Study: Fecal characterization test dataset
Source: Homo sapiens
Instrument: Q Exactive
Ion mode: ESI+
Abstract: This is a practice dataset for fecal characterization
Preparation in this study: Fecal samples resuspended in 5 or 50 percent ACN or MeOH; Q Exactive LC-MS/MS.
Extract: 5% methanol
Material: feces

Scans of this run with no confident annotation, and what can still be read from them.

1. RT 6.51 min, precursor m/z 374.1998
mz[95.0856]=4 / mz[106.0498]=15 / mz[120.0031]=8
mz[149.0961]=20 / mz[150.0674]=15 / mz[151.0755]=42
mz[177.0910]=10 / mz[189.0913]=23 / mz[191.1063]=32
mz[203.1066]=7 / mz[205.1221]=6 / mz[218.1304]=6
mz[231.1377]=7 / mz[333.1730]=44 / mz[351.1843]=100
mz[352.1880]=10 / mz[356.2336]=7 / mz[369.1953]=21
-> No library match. No formula scored well. Low-mass fragments fit 151.0755 C9H11O2+, 149.0961 C10H13O+, 106.0498 C3H8NO3+.

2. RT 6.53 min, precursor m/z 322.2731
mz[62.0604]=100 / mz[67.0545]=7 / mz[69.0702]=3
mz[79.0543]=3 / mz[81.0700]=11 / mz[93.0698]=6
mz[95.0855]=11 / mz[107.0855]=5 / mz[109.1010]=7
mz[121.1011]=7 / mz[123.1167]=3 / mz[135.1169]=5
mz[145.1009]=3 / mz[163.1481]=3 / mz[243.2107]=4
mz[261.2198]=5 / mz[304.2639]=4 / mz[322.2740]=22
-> Tentatively the lipid NAE 18:3 (C20H35NO2, [M+H]+).
Assigned peaks: 62.0604: C2H8NO+; 67.0545: C5H7+; 81.0700: C6H9+; 93.0698: C7H9+; 95.0855: C7H11+; 107.0855: C8H11+; 109.1010: C8H13+; 121.1011: C9H13+; 135.1169: C10H15+; 243.2107: C18H27+; 322.2740: C20H36NO2+ precursor

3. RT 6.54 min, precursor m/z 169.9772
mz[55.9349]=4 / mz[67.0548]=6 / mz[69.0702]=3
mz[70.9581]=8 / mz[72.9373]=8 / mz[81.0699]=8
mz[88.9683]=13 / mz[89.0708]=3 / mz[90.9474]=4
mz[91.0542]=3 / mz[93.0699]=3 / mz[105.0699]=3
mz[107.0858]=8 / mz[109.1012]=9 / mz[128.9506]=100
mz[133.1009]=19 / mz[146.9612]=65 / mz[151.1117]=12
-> Likely iron adduct ion: FeC4H6N2O2+.

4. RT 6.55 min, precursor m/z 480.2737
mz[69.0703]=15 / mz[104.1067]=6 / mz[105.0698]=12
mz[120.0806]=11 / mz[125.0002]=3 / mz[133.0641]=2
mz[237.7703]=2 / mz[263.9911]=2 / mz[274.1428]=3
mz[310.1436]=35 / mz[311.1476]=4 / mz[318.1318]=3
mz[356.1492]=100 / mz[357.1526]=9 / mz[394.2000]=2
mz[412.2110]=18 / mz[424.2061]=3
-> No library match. No formula scored well. Neutral losses: C5H8 to 412.2110. Low-mass fragments fit 120.0806 C8H10N+, 105.0698 C8H9+, 104.1067 C5H14NO+, 69.0703 C5H9+.

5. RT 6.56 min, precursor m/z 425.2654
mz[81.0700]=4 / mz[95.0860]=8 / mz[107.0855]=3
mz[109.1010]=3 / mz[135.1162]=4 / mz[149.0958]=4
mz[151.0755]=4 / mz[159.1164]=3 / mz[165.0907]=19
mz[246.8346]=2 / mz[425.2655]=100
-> Ion C25H38NaO4+, likely [M+Na]+ of C25H38O4; structure open. This ion alone may not settle the call.
Assigned peaks: 81.0700: C6H9+; 95.0860: C7H11+; 107.0855: C8H11+; 109.1010: C8H13+; 135.1162: C10H15+; 149.0958: C10H13O+; 151.0755: C9H11O2+; 159.1164: C12H15+; 165.0907: C10H13O2+; 425.2655: C25H38NaO4+ precursor

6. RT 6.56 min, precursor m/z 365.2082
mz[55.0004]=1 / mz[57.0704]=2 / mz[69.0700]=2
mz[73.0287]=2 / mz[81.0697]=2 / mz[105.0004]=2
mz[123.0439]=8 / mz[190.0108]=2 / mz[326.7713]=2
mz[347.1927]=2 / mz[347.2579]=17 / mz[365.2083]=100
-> Best ion formula, uncertain: C19H34KO4+. This ion alone may not settle the call.

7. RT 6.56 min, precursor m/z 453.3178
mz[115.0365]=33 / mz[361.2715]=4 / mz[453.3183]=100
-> Ion C24H46NaO6+, likely [M+Na]+ of C24H46O6; structure open.
Assigned peaks: 115.0365: C3H8NaO3+; 361.2715: C21H38NaO3+; 453.3183: C24H46NaO6+ precursor

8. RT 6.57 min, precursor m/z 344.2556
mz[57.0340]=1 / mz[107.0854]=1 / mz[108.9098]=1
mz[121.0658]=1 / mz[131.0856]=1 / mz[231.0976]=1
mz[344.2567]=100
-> Tentatively rosiptor, C=C1CCC2C(CN)C(C3(C)CCC(O)CC3CO)CCC12C (C20H35NO2, [M+Na]+).
Ranked candidates for C20H35NO2 [M+Na]+: rosiptor, C=C1CCC2C(CN)C(C3(C)CCC(O)CC3CO)CCC12C: 0.56; something else: 0.44
Assigned peaks: 57.0340: C3H5O+; 107.0854: C8H11+; 131.0856: C10H11+; 344.2567: C20H35NNaO2+ precursor

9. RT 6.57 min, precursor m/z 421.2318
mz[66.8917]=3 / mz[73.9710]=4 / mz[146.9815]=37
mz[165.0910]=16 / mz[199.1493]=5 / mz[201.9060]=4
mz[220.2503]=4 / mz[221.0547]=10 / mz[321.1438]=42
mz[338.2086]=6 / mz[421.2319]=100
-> Tentatively Tri(butoxyethyl)phosphate, CCCCOCCOP(=O)(OCCOCCCC)OCCOCCCC (C18H39O7P, [M+Na]+).
Ranked candidates for C18H39O7P [M+Na]+: Tri(butoxyethyl)phosphate, CCCCOCCOP(=O)(OCCOCCCC)OCCOCCCC: 0.69; something else: 0.31
Assigned peaks: 146.9815: C2H5NaO4P+; 165.0910: C10H13O2+; 221.0547: C6H15NaO5P+; 321.1438: C12H27NaO6P+; 421.2319: C18H39NaO7P+ precursor

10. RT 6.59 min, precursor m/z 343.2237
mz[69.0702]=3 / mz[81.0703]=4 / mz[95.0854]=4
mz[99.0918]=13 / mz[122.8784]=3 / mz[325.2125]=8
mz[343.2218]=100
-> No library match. Ranked ion formulas (unconfirmed): C18H27N6O+ (87% of fragment height). The first would be C18H26N6O as [M+H]+. Assuming C18H27N6O+: fragment formulas: 325.2125 C18H25N6+, 99.0918 C5H11N2+, 95.0854 C7H11+, 81.0703 C6H9+, 69.0702 C5H9+. Neutral losses: H2O to 325.2125.

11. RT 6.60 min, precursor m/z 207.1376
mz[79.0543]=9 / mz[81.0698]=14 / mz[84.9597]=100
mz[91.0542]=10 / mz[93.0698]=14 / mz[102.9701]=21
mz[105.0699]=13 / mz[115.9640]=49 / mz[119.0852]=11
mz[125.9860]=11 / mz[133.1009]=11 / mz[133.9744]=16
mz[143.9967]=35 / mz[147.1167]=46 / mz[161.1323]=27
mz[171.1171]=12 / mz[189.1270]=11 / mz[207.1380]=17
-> Best ion formula, uncertain: C13H19O2+. Some main peaks are unassigned, so the spectrum may be mixed.

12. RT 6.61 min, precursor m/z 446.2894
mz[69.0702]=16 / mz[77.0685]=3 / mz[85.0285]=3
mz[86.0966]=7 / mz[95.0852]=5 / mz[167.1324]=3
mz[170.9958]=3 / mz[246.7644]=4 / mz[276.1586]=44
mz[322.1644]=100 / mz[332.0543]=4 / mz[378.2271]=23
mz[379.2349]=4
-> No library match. Ranked ion formulas (unconfirmed): C26H40NO5+ (79% of fragment height). Assuming C26H40NO5+: main product ions: 378.2271 C21H32NO5+, 322.1644 C17H24NO5+, 276.1586 C16H22NO3+, 95.0852 C7H11+, 86.0966 C5H12N+, 69.0702 C5H9+. Neutral losses: C5H8 to 378.2271.

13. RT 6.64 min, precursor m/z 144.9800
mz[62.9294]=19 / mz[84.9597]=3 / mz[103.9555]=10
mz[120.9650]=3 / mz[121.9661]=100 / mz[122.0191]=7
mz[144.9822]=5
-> Reads as inorganic or metal-containing ion.

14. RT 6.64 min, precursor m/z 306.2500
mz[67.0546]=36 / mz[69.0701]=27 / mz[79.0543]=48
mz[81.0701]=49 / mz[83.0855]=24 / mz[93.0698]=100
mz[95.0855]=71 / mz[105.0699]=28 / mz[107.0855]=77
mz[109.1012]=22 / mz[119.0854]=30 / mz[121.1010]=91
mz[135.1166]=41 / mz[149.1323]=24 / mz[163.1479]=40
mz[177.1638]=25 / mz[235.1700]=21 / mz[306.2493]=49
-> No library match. No formula scored well. Low-mass fragments fit 109.1012 C8H13+, 105.0699 C8H9+, 95.0855 C7H11+, 93.0698 C7H9+, 83.0855 C6H11+, 81.0701 C6H9+, 79.0543 C6H7+, 69.0701 C5H9+, 67.0546 C5H7+.

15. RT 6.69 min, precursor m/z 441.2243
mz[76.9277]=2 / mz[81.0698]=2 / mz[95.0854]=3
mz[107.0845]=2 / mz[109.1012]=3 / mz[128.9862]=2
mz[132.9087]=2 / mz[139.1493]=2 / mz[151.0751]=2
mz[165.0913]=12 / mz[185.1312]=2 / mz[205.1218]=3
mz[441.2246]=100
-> [M+Na]+ of C24H34O6, probably COCC(Cc1ccc(OC)c(OC)c1)C(COC)Cc1ccc(OC)c(OC)c1. This scan alone may not settle the call.
Ranked candidates for C24H34O6 [M+Na]+: COCC(Cc1ccc(OC)c(OC)c1)C(COC)Cc1ccc(OC)c(OC)c1: 0.74; something else: 0.26
Assigned peaks: 81.0698: C6H9+; 95.0854: C7H11+; 107.0845: C8H11+; 109.1012: C8H13+; 151.0751: C9H11O2+ (piece *Cc1ccc(OC)c(OC)c1); 165.0913: C10H13O2+; 205.1218: C13H17O2+; 441.2246: C24H34NaO6+ precursor

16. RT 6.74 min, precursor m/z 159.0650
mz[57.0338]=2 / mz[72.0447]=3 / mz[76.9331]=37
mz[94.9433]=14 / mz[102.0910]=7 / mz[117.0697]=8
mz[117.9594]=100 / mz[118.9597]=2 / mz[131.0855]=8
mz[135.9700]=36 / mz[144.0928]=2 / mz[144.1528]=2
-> Reads as inorganic or metal-containing ion.

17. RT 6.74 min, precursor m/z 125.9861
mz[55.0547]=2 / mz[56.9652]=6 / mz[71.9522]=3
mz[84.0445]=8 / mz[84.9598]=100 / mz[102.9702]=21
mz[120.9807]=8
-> Likely calcium adduct ion: CaC3H4NO2+.

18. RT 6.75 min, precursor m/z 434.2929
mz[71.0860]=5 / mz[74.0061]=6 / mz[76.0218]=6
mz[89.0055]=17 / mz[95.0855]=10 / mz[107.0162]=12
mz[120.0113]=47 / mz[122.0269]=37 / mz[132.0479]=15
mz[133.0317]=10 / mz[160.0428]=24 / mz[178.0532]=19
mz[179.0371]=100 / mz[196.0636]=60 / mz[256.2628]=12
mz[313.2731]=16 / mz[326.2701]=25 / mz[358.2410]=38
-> Tentatively CCCCCCCCCCCCCCCC(=O)NC(CSCC(O)CO)C(=O)O or a related isomer (C22H43NO5S, [M+H]+).
Ranked candidates for C22H43NO5S [M+H]+: CCCCCCCCCCCCCCCC(=O)NC(CSCC(O)CO)C(=O)O: 0.51; CCCCCCCCCCCCCCCC(=O)NC(CSC(CO)CO)C(=O)O: 0.09; something else: 0.40
Assigned peaks: 71.0860: C5H11+; 74.0061: C2H4NS+; 76.0218: C2H6NS+; 89.0055: C3H5OS+; 95.0855: C7H11+; 107.0162: C3H7O2S+; 120.0113: C3H6NO2S+; 122.0269: C3H8NO2S+; 132.0479: C5H10NOS+; 133.0317: C5H9O2S+; 160.0428: C6H10NO2S+; 178.0532: C6H12NO3S+; 179.0371: C6H11O4S+; 196.0636: C6H14NO4S+; 256.2628: C16H34NO+; 313.2731: C19H37O3+; 326.2701: C19H36NO3+; 358.2410: C19H36NO3S+

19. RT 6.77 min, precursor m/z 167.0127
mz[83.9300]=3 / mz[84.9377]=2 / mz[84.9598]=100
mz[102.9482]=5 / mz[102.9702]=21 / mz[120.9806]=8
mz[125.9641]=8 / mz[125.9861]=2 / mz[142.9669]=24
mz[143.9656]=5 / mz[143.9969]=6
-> Reads as inorganic or metal-containing ion.

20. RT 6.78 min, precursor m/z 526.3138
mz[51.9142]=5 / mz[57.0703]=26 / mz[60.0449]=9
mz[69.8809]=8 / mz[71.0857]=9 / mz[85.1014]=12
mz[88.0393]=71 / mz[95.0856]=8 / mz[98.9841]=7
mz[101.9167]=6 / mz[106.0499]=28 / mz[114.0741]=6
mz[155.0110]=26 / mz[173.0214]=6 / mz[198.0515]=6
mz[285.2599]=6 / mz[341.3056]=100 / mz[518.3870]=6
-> Tentatively the lipid LPS 18:0 (C24H48NO9P, [M+H]+).
Assigned peaks: 57.0703: C4H9+; 60.0449: C2H6NO+; 71.0857: C5H11+; 85.1014: C6H13+; 88.0393: C3H6NO2+; 95.0856: C7H11+; 98.9841: H4O4P+; 106.0499: C3H8NO3+; 155.0110: C3H8O5P+; 173.0214: C3H10O6P+; 341.3056: C21H41O3+

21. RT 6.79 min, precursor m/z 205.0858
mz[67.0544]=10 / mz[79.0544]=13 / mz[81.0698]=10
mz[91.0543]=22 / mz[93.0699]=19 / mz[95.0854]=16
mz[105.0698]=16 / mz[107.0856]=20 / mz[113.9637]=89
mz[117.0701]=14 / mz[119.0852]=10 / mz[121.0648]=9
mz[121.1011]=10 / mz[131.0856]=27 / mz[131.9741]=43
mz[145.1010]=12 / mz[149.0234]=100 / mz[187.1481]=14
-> [M+H-H2O]+ of C12H14O4, probably Monobutyl phthalate, CCCCOC(=O)c1ccccc1C(=O)O.
Ranked candidates for C12H14O4 [M+H-H2O]+: Monobutyl phthalate, CCCCOC(=O)c1ccccc1C(=O)O: 0.70; something else: 0.30
Assigned peaks: 67.0544: C5H7+; 79.0544: C6H7+; 81.0698: C6H9+; 91.0543: C7H7+; 93.0699: C7H9+; 105.0698: C8H9+; 107.0856: C8H11+; 117.0701: C9H9+; 119.0852: C9H11+; 121.0648: C8H9O+; 121.1011: C9H13+; 131.0856: C10H11+; 149.0234: C8H5O3+ (piece *C(=O)c1ccccc1C(=O)O)

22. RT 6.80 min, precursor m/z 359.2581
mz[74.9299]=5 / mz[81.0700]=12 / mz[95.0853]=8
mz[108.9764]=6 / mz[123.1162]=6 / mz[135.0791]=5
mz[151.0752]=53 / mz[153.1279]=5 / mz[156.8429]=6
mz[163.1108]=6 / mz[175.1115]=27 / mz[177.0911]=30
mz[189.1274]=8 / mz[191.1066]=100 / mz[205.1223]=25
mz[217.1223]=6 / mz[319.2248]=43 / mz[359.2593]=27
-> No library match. No formula scored well. Low-mass fragments fit 153.1279 C10H17O+, 123.1162 C9H15+, 95.0853 C7H11+, 81.0700 C6H9+.

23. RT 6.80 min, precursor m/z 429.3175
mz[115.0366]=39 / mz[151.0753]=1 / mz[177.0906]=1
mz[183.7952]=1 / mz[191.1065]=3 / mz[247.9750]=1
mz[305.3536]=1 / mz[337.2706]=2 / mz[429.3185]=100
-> Ion C22H46NaO6+, likely [M+Na]+ of C22H46O6; structure open.
Assigned peaks: 115.0366: C3H8NaO3+; 337.2706: C19H38NaO3+; 429.3185: C22H46NaO6+ precursor

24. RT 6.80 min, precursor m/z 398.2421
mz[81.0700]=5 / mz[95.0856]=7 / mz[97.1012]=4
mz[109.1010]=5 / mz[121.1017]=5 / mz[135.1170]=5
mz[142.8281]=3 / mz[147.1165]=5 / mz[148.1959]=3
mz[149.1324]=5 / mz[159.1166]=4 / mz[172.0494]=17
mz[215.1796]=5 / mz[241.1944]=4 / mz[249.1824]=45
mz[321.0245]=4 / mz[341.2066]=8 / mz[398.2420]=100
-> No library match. No formula scored well. Low-mass fragments fit 159.1166 C12H15+, 149.1324 C11H17+, 147.1165 C11H15+, 135.1170 C10H15+, 121.1017 C9H13+, 109.1010 C8H13+, 97.1012 C7H13+, 95.0856 C7H11+, 81.0700 C6H9+.

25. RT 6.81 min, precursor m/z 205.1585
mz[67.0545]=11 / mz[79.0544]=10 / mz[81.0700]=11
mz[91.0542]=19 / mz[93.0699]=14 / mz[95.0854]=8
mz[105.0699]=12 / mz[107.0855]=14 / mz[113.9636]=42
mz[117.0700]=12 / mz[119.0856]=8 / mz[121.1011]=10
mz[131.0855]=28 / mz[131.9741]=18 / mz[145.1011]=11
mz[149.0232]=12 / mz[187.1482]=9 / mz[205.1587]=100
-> Composition C14H21O+; not identified further.
Assigned peaks: 67.0545: C5H7+; 79.0544: C6H7+; 81.0700: C6H9+; 91.0542: C7H7+; 93.0699: C7H9+; 95.0854: C7H11+; 105.0699: C8H9+; 107.0855: C8H11+; 117.0700: C9H9+; 119.0856: C9H11+; 121.1011: C9H13+; 131.0855: C10H11+; 145.1011: C11H13+; 187.1482: C14H19+; 205.1587: C14H21O+ precursor
